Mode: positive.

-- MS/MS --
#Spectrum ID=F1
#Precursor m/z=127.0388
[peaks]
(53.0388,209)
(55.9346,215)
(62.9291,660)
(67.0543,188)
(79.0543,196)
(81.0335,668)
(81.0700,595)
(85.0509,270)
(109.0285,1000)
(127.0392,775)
Composition C6H7O3+; not identified further. The spectrum may be mixed. It comes off at 0.1 min. Energy setting: 60.

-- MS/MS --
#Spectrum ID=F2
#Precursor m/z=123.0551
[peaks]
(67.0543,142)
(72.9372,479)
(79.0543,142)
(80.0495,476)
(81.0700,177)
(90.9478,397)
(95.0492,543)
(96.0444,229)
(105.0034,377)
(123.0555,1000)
Composition C6H7N2O+; not identified further. The spectrum may be mixed. It comes off at 0.1 min. Energy setting: 60.

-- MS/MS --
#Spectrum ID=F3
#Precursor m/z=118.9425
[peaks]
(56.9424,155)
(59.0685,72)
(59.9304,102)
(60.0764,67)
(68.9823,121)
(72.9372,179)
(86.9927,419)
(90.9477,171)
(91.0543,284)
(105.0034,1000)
No confident formula. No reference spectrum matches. The spectrum may be mixed. It comes off at 0.2 min. Energy setting: 60.

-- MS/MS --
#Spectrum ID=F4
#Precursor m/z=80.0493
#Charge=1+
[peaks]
(53.0387,12) "C4H5+ (loss of HCN)"
(62.9290,8)
(80.0495,1000) "precursor"
Composition C5H6N+; not identified further. Possibly formed in the source. Estimated probability 1.00. It comes off at 0.3 min. Energy setting: 60.

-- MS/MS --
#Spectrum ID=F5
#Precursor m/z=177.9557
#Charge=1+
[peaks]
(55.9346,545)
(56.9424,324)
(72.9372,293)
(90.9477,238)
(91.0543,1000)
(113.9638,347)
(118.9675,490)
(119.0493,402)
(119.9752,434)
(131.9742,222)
Reads as inorganic or metal-containing ion. Estimated probability 0.80. The spectrum may be mixed. It comes off at 0.3 min. Energy setting: 60.

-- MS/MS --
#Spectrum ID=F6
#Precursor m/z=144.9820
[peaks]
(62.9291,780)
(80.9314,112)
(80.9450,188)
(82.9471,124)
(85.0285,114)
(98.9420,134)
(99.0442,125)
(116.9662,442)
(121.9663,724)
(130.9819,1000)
Reads as inorganic or metal-containing ion. Estimated probability 0.80. The spectrum may be mixed. It comes off at 0.3 min. Energy setting: 60.

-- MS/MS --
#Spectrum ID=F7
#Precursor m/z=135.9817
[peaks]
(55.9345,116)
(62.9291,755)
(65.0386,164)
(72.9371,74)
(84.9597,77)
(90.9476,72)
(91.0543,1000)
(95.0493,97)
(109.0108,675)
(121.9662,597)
Reads as inorganic or metal-containing ion. Estimated probability 0.80. The spectrum may be mixed. It comes off at 0.3 min. Energy setting: 60.

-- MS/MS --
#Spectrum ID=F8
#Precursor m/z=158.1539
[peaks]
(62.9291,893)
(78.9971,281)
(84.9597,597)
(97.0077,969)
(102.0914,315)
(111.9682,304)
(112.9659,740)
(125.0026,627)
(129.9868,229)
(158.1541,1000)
Best ion formula, uncertain: C9H20NO+. The call may need more than this one scan. Some main peaks are unassigned, so the spectrum may be mixed. The spectrum may be mixed. It comes off at 0.4 min. Energy setting: 60.

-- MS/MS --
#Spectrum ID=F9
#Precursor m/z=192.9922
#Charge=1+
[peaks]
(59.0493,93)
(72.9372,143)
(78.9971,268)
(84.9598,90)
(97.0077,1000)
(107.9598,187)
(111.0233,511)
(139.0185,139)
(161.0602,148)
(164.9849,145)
No confident formula. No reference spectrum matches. It comes off at 0.5 min. Energy setting: 60.

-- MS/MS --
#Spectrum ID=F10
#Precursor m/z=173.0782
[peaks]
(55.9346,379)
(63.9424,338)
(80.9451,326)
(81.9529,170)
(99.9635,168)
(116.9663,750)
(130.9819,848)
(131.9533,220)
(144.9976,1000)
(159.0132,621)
Best ion formula, uncertain: C6H14NaO4+. The call may need more than this one scan. Some main peaks are unassigned, so the spectrum may be mixed. The spectrum may be mixed. It comes off at 0.5 min. Energy setting: 60.

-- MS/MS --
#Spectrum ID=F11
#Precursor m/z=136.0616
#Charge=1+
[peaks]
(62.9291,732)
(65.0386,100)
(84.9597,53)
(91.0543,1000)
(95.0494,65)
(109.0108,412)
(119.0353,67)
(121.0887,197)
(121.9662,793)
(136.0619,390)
Composition C5H6N5+; not identified further. The spectrum may be mixed. It comes off at 0.5 min. Energy setting: 60.

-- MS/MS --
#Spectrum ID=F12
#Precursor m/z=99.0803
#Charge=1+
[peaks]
(53.0388,37)
(55.0544,88) "C4H7+ (loss of C2H4O)"
(57.0336,70) "C3H5O+ (loss of C3H6)"
(62.9291,127)
(71.0492,303) "C4H7O+ (loss of C2H4)"
(72.0444,47)
(79.0543,267)
(81.0336,22)
(81.0699,1000) "C6H9+ (loss of H2O)"
(99.0805,203) "precursor"
C6H11O+; most likely C6H10O as [M+H]+. No structure assigned. Estimated probability 0.77. The spectrum may be mixed. It comes off at 0.7 min. Energy setting: 60.
Possible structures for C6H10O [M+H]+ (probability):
- 20% Cyclohexanone, O=C1CCCCC1
- 8% 3-methylcyclopentanone, CC1CCC(=O)C1
- 7% 4-hexen-3-one, CC=CC(=O)CC
- 65% none of these

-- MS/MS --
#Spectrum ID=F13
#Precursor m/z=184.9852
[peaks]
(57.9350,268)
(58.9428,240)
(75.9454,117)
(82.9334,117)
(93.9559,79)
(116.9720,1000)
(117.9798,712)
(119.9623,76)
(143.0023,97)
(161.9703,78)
Reads as inorganic or metal-containing ion. Estimated probability 0.65. It comes off at 0.9 min. Energy setting: 60.

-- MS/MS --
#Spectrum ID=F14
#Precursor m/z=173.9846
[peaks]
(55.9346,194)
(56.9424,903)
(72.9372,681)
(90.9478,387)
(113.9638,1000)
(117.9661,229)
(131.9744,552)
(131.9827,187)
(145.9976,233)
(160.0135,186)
Reads as inorganic or metal-containing ion. Estimated probability 0.80. The spectrum may be mixed. It comes off at 0.9 min. Energy setting: 60.

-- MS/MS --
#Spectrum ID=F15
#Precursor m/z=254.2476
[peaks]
(55.0544,740) "C4H7+ (loss of C12H25NO)"
(57.0701,392) "C4H9+ (loss of C12H23NO)"
(67.0543,239) "C5H7+ (loss of C11H25NO)"
(69.0699,1000) "C5H9+ (loss of C11H23NO)"
(81.0701,445) "C6H9+ (loss of C10H23NO)"
(83.0856,681) "C6H11+ (loss of C10H21NO)"
(95.0856,302) "C7H11+ (loss of C9H21NO)"
(97.1015,405) "C7H13+ (loss of C9H19NO)"
(135.1171,258) "C10H15+ (loss of C6H17NO)"
(254.2471,231) "precursor"
A weak lead: FA 16:1 amide, C16H31NO, [M+H]+. Estimated probability 0.65. It comes off at 1.0 min. Energy setting: 60.

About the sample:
MS platform: Thermo Q Exactive Orbitrap
Run details: material: cytokinin standard mix; method: positive mode, data-dependent top5 MS2; run type: standard; chromatography: Reversed phase; ACQUITY UPLC BEH C18 (100 x 2.1mm,1.7um)
Dataset: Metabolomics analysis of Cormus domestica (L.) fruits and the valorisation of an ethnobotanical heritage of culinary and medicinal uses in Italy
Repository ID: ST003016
